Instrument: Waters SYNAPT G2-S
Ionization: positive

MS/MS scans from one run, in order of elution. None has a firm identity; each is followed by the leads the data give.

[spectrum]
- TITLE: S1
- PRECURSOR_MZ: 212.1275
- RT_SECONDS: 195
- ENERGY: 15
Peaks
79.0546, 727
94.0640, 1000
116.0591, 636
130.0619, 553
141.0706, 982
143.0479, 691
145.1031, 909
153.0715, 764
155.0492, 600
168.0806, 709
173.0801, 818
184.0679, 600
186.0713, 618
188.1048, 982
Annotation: Best ion formula, uncertain: C11H18NO3+. Much of the strong signal is not assigned to this ion.

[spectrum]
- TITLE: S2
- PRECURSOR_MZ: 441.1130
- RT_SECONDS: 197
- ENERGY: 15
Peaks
72.8765, 799
181.0105, 138 = C6H6NaO5+
199.0186, 628
199.0243, 250 = C8H7O6+
200.0244, 83
225.0409, 75
261.1447, 104
262.1439, 78
265.0836, 500 = C15H14NaO3+
266.0793, 73
266.0882, 72
280.1523, 163
322.1624, 92
441.1138, 1000 = precursor
Annotation: Best ion formula, uncertain: C21H22NaO9+.

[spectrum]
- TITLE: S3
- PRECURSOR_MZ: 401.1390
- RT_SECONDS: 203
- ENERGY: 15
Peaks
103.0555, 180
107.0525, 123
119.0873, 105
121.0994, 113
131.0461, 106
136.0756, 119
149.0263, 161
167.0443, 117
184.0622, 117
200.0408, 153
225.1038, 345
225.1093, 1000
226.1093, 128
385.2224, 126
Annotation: Neutral losses: C6H8O6 to 225.1093.

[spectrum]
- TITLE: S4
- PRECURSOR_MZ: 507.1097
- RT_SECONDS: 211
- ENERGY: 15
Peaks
270.0519, 53
315.0477, 227 = C16H11O7+
316.0517, 65
331.0793, 1000 = C17H15O7+
332.0830, 191
Annotation: Ion C23H23O13+, likely [M+H]+ of C23H22O13; structure open. Class: Flavonoids.
Structure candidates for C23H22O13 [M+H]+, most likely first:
7-GlcA tricin, COc1cc(-c2cc(=O)c3c(O)cc(OC4OC(C(=O)O)C(O)C(O)C4O)cc3o2)cc(OC)c1O: 13%
not listed: 87%

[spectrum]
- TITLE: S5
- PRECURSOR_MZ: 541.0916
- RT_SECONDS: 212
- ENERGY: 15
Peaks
96.0455, 47
119.9548, 51
132.0813, 47
146.0581, 70
237.8775, 64
250.1399, 52
293.0404, 1000 = C15H10NaO5+
294.0401, 158
328.1387, 85
367.1066, 68
455.0889, 148
497.1009, 82 = C23H22NaO11+
523.0772, 53
541.0905, 376 = precursor
Annotation: Likely O=C(O)CC(=O)OCC1OC(Oc2cc(O)c3c(=O)cc(-c4ccc(O)cc4)oc3c2)C(O)C(O)C1O or a close isomer (C24H22O13, [M+Na]+). Another ion of the same compound would help confirm this.

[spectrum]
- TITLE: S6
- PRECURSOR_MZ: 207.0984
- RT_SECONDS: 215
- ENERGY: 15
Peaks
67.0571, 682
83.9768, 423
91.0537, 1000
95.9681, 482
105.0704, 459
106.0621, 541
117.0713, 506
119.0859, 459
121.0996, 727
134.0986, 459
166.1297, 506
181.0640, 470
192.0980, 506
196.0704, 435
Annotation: Neutral losses: C3H2O3 to 121.0996.

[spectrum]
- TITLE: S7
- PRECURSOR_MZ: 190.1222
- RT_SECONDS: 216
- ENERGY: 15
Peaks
93.0593, 193
96.0448, 325 = C5H6NO+
115.0556, 258
117.0553, 224
120.0447, 751 = C7H6NO+
122.0591, 1000 = C7H8NO+
145.0829, 183
146.0611, 268
160.0743, 601 = C10H10NO+
161.0808, 184
164.0721, 570
174.0907, 467 = C11H12NO+
175.0973, 178
190.1232, 281 = precursor
Annotation: Best ion formula, uncertain: C12H16NO+.

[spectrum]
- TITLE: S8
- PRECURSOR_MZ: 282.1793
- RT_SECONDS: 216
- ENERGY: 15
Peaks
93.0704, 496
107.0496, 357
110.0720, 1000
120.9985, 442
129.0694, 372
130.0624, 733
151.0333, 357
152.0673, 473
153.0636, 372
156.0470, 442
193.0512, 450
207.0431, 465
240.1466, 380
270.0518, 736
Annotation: The ion is C14H24N3O3+. A better scan would help confirm this. Much of the strong signal is not assigned to this ion.
